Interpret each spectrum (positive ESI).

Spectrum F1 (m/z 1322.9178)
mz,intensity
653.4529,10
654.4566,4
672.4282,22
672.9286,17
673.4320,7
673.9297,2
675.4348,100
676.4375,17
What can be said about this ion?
The ion is C68H124N9O16+. This ion alone may not settle the call. Some main peaks are unassigned, so the spectrum may be mixed. Elutes at 7.6 min.

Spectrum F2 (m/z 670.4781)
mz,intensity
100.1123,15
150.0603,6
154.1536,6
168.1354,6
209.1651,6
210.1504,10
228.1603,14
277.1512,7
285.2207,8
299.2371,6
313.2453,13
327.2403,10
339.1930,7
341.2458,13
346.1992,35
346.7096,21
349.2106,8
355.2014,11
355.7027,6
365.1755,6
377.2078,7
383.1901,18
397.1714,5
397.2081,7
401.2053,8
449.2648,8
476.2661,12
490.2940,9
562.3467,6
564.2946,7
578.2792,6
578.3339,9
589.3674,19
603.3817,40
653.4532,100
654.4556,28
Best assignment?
Ion formula probably C34H64N5O8+. This ion alone may not settle the call. Estimated probability 0.63. Elutes at 7.7 min.
Annotated peaks: 100.1123 C6H14N+; 209.1651 C12H21N2O+; 210.1504 C12H20NO2+; 228.1603 C12H22NO3+; 277.1512 C10H21N4O5+; 285.2207 C20H29O+; 299.2371 C21H31O+; 313.2453 C17H33N2O3+; 383.1901 C17H27N4O6+; 397.2081 C18H29N4O6+; 401.2053 C17H29N4O7+; 449.2648 C19H37N4O8+; 476.2661 C20H38N5O8+; 653.4532 C34H61N4O8+ (loss of NH3)

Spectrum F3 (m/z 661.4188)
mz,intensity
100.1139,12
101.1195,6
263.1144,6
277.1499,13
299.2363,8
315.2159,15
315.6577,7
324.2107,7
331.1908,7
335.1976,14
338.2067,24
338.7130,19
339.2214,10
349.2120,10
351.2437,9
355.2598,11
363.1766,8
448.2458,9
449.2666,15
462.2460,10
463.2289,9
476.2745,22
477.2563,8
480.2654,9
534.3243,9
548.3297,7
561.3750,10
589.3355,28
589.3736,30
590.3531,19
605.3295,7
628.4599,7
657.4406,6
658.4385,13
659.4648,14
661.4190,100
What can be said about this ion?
Ion C33H58N4NaO8+, likely [M+Na]+ of C33H58N4O8; structure open. This scan alone may not settle the call. Estimated probability 0.78. Elutes at 7.7 min.
Annotated peaks: 449.2666 C24H37N2O6+; 661.4190 precursor
Candidates for C33H58N4O8 [M+Na]+, with the chance of each: 0.11 CC(C)CC1NC(=O)C(C(C)C)NC(=O)CC(C)COC(=O)C(CC(C)C)N(C)C(=O)C(C(C)C)NC(=O)C(C(C)C)OC1=O; 0.03 Sporidesmolide-I, CC(C)CC1N=C(O)C(C(C)C)N=C(O)C(C(C)C)OC(=O)C(CC(C)C)N(C)C(=O)C(C(C)C)N=C(O)C(C(C)C)OC1=O; 0.86 something else

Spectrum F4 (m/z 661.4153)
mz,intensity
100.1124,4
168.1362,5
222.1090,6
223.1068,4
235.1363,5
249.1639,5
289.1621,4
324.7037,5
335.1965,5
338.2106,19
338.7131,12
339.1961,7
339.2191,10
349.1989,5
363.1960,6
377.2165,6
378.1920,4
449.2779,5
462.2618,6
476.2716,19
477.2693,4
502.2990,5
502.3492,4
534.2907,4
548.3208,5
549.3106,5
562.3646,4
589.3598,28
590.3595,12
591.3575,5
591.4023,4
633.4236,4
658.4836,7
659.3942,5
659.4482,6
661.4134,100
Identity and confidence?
Ion C33H58N4NaO8+, likely [M+Na]+ of C33H58N4O8; structure open. Class: Peptidomimetics. This scan alone may not settle the call. Estimated probability 0.86. Elutes at 7.7 min.
Annotated peaks: 100.1124 C6H14N+; 168.1362 C8H19NNaO+; 249.1639 C19H21+; 449.2779 C23H37N4O5+; 633.4236 C32H58N4NaO7+ (loss of CO); 661.4134 precursor
Candidates for C33H58N4O8 [M+Na]+, with the chance of each: 0.12 CC(C)CC1NC(=O)C(C(C)C)NC(=O)CC(C)COC(=O)C(CC(C)C)N(C)C(=O)C(C(C)C)NC(=O)C(C(C)C)OC1=O; 0.04 Sporidesmolide-I, CC(C)CC1N=C(O)C(C(C)C)N=C(O)C(C(C)C)OC(=O)C(CC(C)C)N(C)C(=O)C(C(C)C)N=C(O)C(C(C)C)OC1=O; 0.84 something else

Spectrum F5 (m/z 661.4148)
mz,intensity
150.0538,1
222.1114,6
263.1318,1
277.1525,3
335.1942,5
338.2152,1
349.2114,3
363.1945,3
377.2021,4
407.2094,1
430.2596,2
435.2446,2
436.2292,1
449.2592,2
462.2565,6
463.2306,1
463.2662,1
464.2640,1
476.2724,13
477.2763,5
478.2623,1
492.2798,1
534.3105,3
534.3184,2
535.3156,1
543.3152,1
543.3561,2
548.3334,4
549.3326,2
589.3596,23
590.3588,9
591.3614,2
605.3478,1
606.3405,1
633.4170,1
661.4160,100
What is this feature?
Ion C33H58N4NaO8+, likely [M+Na]+ of C33H58N4O8; structure open. Class: Peptidomimetics. Estimated probability 0.90. Elutes at 7.8 min.
Annotated peaks: 338.2152 C15H32NO7+; 605.3478 C29H50N4NaO8+ (loss of C4H8); 633.4170 C32H58N4NaO7+ (loss of CO); 661.4160 precursor
Candidates for C33H58N4O8 [M+Na]+, with the chance of each: 0.07 CC(C)CC1NC(=O)C(C(C)C)NC(=O)CC(C)COC(=O)C(CC(C)C)N(C)C(=O)C(C(C)C)NC(=O)C(C(C)C)OC1=O; 0.05 Sporidesmolide-I, CC(C)CC1N=C(O)C(C(C)C)N=C(O)C(C(C)C)OC(=O)C(CC(C)C)N(C)C(=O)C(C(C)C)N=C(O)C(C(C)C)OC1=O; 0.88 something else

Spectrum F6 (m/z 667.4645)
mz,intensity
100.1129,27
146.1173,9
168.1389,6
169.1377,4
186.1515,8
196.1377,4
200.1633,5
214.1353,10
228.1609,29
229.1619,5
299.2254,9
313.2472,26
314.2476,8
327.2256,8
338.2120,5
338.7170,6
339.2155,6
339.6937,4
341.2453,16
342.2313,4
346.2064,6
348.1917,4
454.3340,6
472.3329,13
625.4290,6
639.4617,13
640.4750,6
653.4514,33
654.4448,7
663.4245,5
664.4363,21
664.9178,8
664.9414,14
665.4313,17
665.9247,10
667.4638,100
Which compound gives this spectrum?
Likely Sporidesmolide V, CCC(C)C1N=C(O)C(C(C)C)OC(=O)C(CC(C)C)N(C)C(=O)C(C(C)C)N=C(O)C(CC(C)C)OC(=O)C(CC(C)C)N=C1O or a close isomer (C35H62N4O8, [M+H]+). Estimated probability 0.72. Elutes at 7.8 min.
Annotated peaks: 100.1129 C6H14N+; 146.1173 C7H16NO2+; 168.1389 C10H18NO+; 200.1633 C11H22NO2+; 228.1609 C12H22NO3+; 299.2254 C18H27N4+; 313.2472 C17H33N2O3+; 338.2120 C22H28NO2+; 454.3340 C22H48NO8+; 653.4514 C34H61N4O8+ (loss of CH2); 667.4638 precursor
Candidates for C35H62N4O8 [M+H]+, with the chance of each: 0.72 Sporidesmolide V, CCC(C)C1N=C(O)C(C(C)C)OC(=O)C(CC(C)C)N(C)C(=O)C(C(C)C)N=C(O)C(CC(C)C)OC(=O)C(CC(C)C)N=C1O; 0.28 something else

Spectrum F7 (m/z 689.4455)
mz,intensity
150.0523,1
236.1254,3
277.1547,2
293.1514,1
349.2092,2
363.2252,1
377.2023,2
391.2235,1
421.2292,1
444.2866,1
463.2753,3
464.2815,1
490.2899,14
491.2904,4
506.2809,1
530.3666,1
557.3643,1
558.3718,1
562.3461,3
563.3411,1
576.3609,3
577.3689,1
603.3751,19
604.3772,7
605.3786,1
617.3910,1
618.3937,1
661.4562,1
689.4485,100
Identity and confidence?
Ion formula probably C35H62N4NaO8+. Class: Peptidomimetics. Estimated probability 0.65. Elutes at 7.8 min.
Annotated peaks: 661.4562 C34H62N4NaO7+ (loss of CO); 689.4485 precursor
Candidates for C35H62N4O8 [M+Na]+, with the chance of each: 0.20 Sporidesmolide V, CCC(C)C1N=C(O)C(C(C)C)OC(=O)C(CC(C)C)N(C)C(=O)C(C(C)C)N=C(O)C(CC(C)C)OC(=O)C(CC(C)C)N=C1O; 0.11 CCC(C)C1NC(=O)C(C(C)C)OC(=O)C(C(C)CC)N(C)C(=O)C(C(C)C)NC(=O)C(C(C)CC)OC(=O)C(CC(C)C)NC1=O; 0.69 something else

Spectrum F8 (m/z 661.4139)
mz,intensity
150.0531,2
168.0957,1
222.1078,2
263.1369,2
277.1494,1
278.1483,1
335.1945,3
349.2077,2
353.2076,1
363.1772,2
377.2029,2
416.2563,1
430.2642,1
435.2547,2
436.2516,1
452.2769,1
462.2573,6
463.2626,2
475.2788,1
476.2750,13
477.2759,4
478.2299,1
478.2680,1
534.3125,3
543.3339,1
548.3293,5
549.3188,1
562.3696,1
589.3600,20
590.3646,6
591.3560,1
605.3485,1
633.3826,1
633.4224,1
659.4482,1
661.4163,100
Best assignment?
Ion C33H58N4NaO8+, likely [M+Na]+ of C33H58N4O8; structure open. Class: Peptidomimetics. Estimated probability 0.90. Elutes at 7.8 min.
Annotated peaks: 416.2563 C23H34N3O4+; 605.3485 C29H50N4NaO8+ (loss of C4H8); 633.3826 C31H54N4NaO8+ (loss of C2H4); 633.4224 C32H58N4NaO7+ (loss of CO); 661.4163 precursor
Candidates for C33H58N4O8 [M+Na]+, with the chance of each: 0.07 CC(C)CC1NC(=O)C(C(C)C)NC(=O)CC(C)COC(=O)C(CC(C)C)N(C)C(=O)C(C(C)C)NC(=O)C(C(C)C)OC1=O; 0.05 Sporidesmolide-I, CC(C)CC1N=C(O)C(C(C)C)N=C(O)C(C(C)C)OC(=O)C(CC(C)C)N(C)C(=O)C(C(C)C)N=C(O)C(C(C)C)OC1=O; 0.88 something else

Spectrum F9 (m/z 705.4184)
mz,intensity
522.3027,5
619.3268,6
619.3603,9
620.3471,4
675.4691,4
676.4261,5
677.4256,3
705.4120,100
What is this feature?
[M+K]+ of C35H62N4O8; a weak lead is Sporidesmolide V, CCC(C)C1N=C(O)C(C(C)C)OC(=O)C(CC(C)C)N(C)C(=O)C(C(C)C)N=C(O)C(CC(C)C)OC(=O)C(CC(C)C)N=C1O or something close to it. This ion alone may not settle the call. Estimated probability 0.64. Elutes at 7.8 min.
Annotated peaks: 522.3027 C28H44NO8+; 620.3471 C34H51KN3O5+ (loss of CH11NO3); 677.4256 C34H62KN4O7+ (loss of CO); 705.4120 precursor

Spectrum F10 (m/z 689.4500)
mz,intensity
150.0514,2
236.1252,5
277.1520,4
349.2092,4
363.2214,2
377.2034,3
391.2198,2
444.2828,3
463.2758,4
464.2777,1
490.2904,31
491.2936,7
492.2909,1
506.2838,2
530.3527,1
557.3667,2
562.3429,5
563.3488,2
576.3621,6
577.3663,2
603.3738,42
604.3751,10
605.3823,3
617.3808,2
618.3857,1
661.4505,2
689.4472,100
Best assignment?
Ion formula probably C35H62N4NaO8+. Elutes at 7.8 min.

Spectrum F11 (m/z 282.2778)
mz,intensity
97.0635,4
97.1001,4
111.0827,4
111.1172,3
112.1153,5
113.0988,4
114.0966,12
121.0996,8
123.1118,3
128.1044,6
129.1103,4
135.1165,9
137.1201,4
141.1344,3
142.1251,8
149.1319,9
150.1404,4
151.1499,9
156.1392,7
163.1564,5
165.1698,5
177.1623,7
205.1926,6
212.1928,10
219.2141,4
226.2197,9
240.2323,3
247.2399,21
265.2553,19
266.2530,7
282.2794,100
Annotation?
Ion C18H36NO+, likely [M+H]+ of C18H35NO; structure open. Elutes at 7.8 min.

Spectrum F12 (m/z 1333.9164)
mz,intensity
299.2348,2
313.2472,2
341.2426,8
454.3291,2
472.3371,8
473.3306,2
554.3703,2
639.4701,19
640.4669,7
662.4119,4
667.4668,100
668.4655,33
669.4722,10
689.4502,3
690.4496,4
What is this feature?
Ion formula probably C70H125N8O16+. This ion alone may not settle the call. Some main peaks are unassigned, so the spectrum may be mixed. Elutes at 7.9 min.

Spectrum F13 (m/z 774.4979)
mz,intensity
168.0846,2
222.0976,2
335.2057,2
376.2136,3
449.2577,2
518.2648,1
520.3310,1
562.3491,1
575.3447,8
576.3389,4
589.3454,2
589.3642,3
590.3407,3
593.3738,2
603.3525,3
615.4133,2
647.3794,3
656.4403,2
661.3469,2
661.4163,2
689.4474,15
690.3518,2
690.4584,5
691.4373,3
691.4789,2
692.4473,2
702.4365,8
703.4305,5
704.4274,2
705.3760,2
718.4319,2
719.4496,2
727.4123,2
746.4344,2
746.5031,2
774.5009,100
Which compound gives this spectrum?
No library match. Formula: undetermined. Precursor loses CO to 746.5031, C4H8 to 718.4319. Elutes at 7.9 min.

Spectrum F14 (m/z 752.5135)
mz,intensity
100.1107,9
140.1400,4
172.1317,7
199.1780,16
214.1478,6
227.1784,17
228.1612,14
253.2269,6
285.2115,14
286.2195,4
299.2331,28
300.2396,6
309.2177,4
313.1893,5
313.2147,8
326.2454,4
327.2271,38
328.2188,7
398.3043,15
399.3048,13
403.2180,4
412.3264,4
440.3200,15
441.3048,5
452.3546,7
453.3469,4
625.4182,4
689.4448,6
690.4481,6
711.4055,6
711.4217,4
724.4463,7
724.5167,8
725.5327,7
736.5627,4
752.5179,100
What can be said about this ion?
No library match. Formula: undetermined. Precursor loses CO to 724.5167. By mass alone: 100.1107 C6H14N+. Elutes at 8.0 min.

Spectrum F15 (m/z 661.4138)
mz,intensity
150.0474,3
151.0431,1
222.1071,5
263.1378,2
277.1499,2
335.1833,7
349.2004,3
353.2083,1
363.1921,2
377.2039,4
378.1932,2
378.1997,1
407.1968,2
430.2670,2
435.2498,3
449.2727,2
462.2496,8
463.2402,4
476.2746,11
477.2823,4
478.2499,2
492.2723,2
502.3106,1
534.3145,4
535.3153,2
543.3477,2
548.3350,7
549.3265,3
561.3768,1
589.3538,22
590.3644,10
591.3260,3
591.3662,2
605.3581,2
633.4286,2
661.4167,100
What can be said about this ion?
Ion C33H58N4NaO8+, likely [M+Na]+ of C33H58N4O8; structure open. Class: Peptidomimetics. Estimated probability 0.86. Elutes at 8.3 min.
Annotated peaks: 222.1071 C7H16N3O5+; 378.1932 C20H28NO6+; 661.4167 precursor
Candidates for C33H58N4O8 [M+Na]+, with the chance of each: 0.07 CC(C)CC1NC(=O)C(C(C)C)NC(=O)CC(C)COC(=O)C(CC(C)C)N(C)C(=O)C(C(C)C)NC(=O)C(C(C)C)OC1=O; 0.05 Sporidesmolide-I, CC(C)CC1N=C(O)C(C(C)C)N=C(O)C(C(C)C)OC(=O)C(CC(C)C)N(C)C(=O)C(C(C)C)N=C(O)C(C(C)C)OC1=O; 0.88 something else

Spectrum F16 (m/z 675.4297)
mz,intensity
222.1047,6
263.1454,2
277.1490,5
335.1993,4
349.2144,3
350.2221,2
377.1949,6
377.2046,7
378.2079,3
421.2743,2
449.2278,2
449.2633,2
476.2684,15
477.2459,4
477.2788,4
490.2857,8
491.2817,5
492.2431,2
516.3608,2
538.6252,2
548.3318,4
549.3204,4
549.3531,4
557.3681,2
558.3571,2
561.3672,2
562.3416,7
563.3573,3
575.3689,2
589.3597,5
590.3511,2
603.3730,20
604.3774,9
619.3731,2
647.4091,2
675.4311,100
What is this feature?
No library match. Formula: undetermined. Elutes at 8.6 min.

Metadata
Species named by the depositors: Fungi
MS platform: maXis
Study design: A collection of fungal isolates from varied environments profiled by LC-MS on a maXis instrument for the GNPS platform.
Run details: method: maXis
Title: Fungi Collection
